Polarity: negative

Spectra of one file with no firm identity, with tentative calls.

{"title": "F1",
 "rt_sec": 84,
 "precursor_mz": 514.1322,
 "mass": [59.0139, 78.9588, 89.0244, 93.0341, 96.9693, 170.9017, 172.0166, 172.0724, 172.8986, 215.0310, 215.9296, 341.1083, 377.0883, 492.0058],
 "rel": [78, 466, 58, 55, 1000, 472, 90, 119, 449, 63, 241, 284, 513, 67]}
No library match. No formula scored well. By mass alone: 172.0724 C6H10N3O3-, 93.0341 C6H5O-, 89.0244 C3H5O3-, 59.0139 C2H3O2-.

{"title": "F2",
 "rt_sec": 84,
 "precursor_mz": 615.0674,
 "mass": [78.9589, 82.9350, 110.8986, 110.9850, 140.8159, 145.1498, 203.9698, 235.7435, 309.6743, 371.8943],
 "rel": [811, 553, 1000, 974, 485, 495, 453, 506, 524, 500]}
Reads as inorganic or metal-containing ion.

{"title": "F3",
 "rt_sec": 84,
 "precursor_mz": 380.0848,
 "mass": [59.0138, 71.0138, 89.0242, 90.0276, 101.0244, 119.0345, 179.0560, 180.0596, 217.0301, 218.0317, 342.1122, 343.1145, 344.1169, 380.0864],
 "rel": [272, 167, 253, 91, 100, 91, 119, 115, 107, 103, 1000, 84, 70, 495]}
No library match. No formula scored well. Mass differences fit C6H10O5 to 218.0317. By mass alone: 119.0345 C4H7O4-, 101.0244 C4H5O3-, 89.0242 C3H5O3-, 71.0138 C3H3O2-, 59.0138 C2H3O2-. Commonly read as 89.0242 (lactate), though other structures fit.

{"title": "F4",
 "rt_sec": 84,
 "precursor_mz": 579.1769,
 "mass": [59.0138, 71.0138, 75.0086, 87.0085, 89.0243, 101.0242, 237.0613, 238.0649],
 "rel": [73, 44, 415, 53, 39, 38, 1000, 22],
 "assignment": ["C2H3O2-", "C3H3O2-", "C2H3O3-", "C3H3O3-", "", "", "C8H13O8-", ""]}
Best ion formula, uncertain: C20H35O19-. Another ion of the same compound would help confirm this.

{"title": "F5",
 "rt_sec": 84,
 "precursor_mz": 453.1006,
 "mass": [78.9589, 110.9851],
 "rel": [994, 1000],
 "assignment": ["O3P-", "CH4O4P-"]}
Best ion formula, uncertain: C13H26O15P-.

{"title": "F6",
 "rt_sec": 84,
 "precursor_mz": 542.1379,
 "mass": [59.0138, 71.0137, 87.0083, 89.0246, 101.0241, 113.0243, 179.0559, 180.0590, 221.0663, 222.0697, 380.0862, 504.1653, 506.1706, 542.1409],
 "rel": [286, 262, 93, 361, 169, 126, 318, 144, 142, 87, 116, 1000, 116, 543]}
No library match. No formula scored well. Mass differences fit C6H10O5 to 380.0862. By mass alone: 113.0243 C5H5O3-, 101.0241 C4H5O3-, 89.0246 C3H5O3-, 87.0083 C3H3O3-, 71.0137 C3H3O2-, 59.0138 C2H3O2-. Commonly read as 89.0246 (lactate), though other structures fit.

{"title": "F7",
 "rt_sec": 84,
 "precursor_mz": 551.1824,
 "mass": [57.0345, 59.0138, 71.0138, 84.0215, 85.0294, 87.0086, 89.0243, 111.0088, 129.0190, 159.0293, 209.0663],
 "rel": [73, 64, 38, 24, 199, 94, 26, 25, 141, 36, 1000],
 "assignment": ["C3H5O-", "C2H3O2-", "", "", "C4H5O2-", "C3H3O3-", "", "", "C5H5O4-", "", "C7H13O7-"]}
Best ion formula, uncertain: C19H35O18-. Another ion of the same compound would help confirm this.

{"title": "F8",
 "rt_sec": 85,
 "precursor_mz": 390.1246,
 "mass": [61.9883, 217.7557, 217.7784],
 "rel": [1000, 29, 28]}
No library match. Ranked ion formulas (unconfirmed): C12H24NO13-, score 0.28.

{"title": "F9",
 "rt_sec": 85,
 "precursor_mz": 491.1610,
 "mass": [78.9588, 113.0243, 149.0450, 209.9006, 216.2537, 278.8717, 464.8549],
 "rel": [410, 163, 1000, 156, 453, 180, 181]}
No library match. No formula scored well. By mass alone: 149.0450 C5H9O5-, 113.0243 C5H5O3-. Commonly read as 113.0243 (hexuronic acid or hexose fragment), though other structures fit.

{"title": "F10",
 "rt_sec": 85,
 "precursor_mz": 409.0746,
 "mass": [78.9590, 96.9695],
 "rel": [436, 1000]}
Reads as inorganic or metal-containing ion.

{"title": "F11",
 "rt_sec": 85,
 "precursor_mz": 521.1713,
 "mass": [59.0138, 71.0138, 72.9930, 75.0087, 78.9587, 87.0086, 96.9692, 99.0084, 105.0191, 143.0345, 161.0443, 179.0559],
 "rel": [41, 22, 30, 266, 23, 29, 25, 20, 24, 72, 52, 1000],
 "assignment": ["C2H3O2-", "", "", "C2H3O3-", "", "", "", "", "", "C6H7O4-", "C6H9O5-", "C6H11O6-"]}
Best ion formula, uncertain: C18H33O17-.

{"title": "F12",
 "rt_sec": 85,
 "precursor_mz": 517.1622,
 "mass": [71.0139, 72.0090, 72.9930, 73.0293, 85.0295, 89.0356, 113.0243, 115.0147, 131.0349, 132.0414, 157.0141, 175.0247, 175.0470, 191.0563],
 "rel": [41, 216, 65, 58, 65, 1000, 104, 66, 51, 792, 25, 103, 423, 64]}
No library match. No formula scored well. By mass alone: 131.0349 C5H7O4-, 113.0243 C5H5O3-, 85.0295 C4H5O2-, 73.0293 C3H5O2-, 72.9930 C2HO3-, 72.0090 C2H2NO2-.

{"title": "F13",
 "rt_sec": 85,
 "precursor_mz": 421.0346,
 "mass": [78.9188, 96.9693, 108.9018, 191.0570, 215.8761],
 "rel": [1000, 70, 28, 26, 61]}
Reads as inorganic or metal-containing ion.

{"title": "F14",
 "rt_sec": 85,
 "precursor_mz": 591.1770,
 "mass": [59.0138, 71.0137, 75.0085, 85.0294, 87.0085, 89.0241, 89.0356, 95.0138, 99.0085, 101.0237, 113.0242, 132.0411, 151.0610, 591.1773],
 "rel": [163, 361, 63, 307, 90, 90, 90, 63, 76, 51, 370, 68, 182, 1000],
 "assignment": ["C2H3O2-", "C3H3O2-", "C2H3O3-", "C4H5O2-", "C3H3O3-", "C3H5O3-", "", "C5H3O2-", "C4H3O3-", "C4H5O3-", "C5H5O3-", "", "C5H11O5-", "precursor"]}
Likely formula C21H36O19 ([M-H]-, ion C21H35O19-).
Ranked candidates for C21H36O19 [M-H]-: O=C(O)C1OC(OCC(O)CO)C(O)C(O)C1OC1OC(COC2OC(CO)C(O)C(O)C2O)C(O)C(O)C1O, p=0.16; O=C(O)C1OC(OC2C(O)C(CO)OC(OC(CO)CO)C2O)C(OC2OC(CO)C(O)C(O)C2O)C(O)C1O, p=0.11; O=C(O)C1(OCC2OC(OC3C(CO)OC(O)C(O)C3O)C(O)C(O)C2O)CC(O)C(O)C(C(O)C(O)CO)O1, p=0.04; other, p=0.69

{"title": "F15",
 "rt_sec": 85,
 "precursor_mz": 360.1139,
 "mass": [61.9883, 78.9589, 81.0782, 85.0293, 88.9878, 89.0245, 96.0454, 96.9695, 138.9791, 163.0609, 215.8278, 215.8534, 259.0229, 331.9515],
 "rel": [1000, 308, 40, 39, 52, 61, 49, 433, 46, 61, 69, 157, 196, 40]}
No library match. No formula scored well. By mass alone: 163.0609 C6H11O5-, 89.0245 C3H5O3-.

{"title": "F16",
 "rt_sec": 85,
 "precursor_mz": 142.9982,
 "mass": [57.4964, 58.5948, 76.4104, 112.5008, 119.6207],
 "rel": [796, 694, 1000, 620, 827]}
The ion is C5H3O5-. May be an in-source fragment. Much of the strong signal is not assigned to this ion.

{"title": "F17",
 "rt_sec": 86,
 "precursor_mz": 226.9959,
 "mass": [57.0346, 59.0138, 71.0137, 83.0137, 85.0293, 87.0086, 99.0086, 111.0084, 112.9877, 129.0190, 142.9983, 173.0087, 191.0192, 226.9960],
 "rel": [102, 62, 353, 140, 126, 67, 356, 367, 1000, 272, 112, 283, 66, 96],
 "assignment": ["C3H5O-", "C2H3O2-", "C3H3O2-", "C4H3O2-", "C4H5O2-", "C3H3O3-", "C4H3O3-", "C5H3O3-", "C4HO4-", "C5H5O4- loss of CH3ClO3", "C5H3O5- loss of CH5ClO2", "C6H5O6- loss of H3ClO", "C6H7O7- loss of HCl", "precursor"]}
Likely formula C6H9ClO7 ([M-H]-, ion C6H8ClO7-).
Ranked candidates: O=C1OC(C(O)CO)C2(O)OC12O as [M+Cl]-, p=0.08; 5-[(1S)-1,2-dihydroxyethyl]-4-hydroperoxyoxolane-2,3-dione, O=C1OC(C(O)CO)C(OO)C1=O as [M+Cl]-, p=0.07; 5-[(1S)-1,2-dihydroxyethyl]-3,3-dihydroxyoxolane-2,4-dione, O=C1OC(C(O)CO)C(=O)C1(O)O as [M+Cl]-, p=0.06; O=C(O)C(O)C(O)C(Cl)C(O)C(=O)O as [M-H]- (in silico), p=0.04; other, p=0.75

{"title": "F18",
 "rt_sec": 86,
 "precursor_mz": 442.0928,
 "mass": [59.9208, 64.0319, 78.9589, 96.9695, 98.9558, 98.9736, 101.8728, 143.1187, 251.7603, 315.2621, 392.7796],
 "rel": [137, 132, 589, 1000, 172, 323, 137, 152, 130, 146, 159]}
Reads as inorganic or metal-containing ion.

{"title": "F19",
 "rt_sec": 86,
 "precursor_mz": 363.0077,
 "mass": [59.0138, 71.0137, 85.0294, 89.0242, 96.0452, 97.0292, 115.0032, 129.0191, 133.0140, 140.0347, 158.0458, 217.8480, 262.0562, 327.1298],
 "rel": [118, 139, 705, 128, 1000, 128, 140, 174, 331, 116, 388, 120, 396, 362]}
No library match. No formula scored well. By mass alone: 158.0458 C6H8NO4-, 140.0347 C6H6NO3-, 129.0191 C5H5O4-, 115.0032 C4H3O4-, 97.0292 C5H5O2-, 96.0452 C5H6NO-, 89.0242 C3H5O3-, 85.0294 C4H5O2-, 71.0137 C3H3O2-, 59.0138 C2H3O2-.

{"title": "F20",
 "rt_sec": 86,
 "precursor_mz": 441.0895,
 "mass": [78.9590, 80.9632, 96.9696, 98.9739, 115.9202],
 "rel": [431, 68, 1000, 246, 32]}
Reads as inorganic or metal-containing ion.

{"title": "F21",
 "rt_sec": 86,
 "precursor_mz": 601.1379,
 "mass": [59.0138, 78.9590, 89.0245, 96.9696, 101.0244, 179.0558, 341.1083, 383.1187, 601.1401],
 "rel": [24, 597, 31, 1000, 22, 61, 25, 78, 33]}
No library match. Ranked ion formulas (unconfirmed): C18H34O20P-, score 0.57. The first would be C18H35O20P as [M-H]-. If C18H34O20P-: fragment formulas: 383.1187 C14H23O12-, 179.0558 C6H11O6-, 96.9696 H2O4P-, 78.9590 O3P-.

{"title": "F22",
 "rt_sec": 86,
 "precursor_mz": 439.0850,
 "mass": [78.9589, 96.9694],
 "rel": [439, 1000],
 "assignment": ["O3P-", "H2O4P-"]}
Best ion formula, uncertain: C12H24O15P-.

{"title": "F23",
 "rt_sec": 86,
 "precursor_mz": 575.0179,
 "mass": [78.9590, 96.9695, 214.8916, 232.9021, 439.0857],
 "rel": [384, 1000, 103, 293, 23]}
Reads as inorganic or metal-containing ion.

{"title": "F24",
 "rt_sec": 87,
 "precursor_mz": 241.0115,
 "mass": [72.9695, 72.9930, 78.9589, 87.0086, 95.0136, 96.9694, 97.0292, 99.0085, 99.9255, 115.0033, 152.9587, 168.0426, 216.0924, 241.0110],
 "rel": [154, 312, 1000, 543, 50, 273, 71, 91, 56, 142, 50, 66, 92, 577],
 "assignment": ["", "C2HO3-", "O3P-", "C3H3O3-", "C5H3O2-", "H2O4P-", "C5H5O2-", "C4H3O3-", "", "C4H3O4-", "C2H2O6P- loss of C4H8O2", "", "", "precursor"]}
Likely formula C6H11O8P ([M-H]-, ion C6H10O8P-).
Ranked candidates for C6H11O8P [M-H]-: Inositol cyclic phosphate, O=P1(O)OC2C(O)C(O)C(O)C(O)C2O1, p=0.16; O=C1COP(=O)(O)OCC(O)C(O)C1O, p=0.04; other, p=0.80

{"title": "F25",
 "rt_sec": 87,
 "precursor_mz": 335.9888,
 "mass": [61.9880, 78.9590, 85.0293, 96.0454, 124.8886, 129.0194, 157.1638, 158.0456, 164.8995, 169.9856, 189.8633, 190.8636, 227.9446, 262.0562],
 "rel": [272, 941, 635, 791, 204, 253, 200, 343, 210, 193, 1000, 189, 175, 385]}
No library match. No formula scored well. By mass alone: 129.0194 C5H5O4-, 96.0454 C5H6NO-, 85.0293 C4H5O2-.

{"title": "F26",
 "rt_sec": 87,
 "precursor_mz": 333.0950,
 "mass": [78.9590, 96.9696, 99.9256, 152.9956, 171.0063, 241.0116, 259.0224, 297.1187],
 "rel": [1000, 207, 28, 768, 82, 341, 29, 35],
 "assignment": ["CClO2-", "CH2ClO3-", "", "C4H6ClO4-", "C4H8ClO5-", "", "", ""]}
Likely formula C11H22O9 ([M+Cl]-, ion C11H22ClO9-). Another ion of the same compound would help confirm this.

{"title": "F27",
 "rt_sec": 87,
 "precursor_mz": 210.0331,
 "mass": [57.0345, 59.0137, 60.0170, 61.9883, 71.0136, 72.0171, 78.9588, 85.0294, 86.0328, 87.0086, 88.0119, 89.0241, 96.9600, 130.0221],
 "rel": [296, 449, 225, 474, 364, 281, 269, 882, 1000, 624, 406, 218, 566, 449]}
The ion is C6H9O8-. What was isolated is the M+1 isotope of that ion.

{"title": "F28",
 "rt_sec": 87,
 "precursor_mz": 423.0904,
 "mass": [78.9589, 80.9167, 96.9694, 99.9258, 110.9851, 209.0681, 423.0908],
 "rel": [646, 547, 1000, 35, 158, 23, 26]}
Reads as inorganic or metal-containing ion.

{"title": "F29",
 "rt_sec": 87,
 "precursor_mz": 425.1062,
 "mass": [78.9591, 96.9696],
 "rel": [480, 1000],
 "assignment": ["O3P-", "H2O4P-"]}
Best ion formula, uncertain: C12H26O14P-.
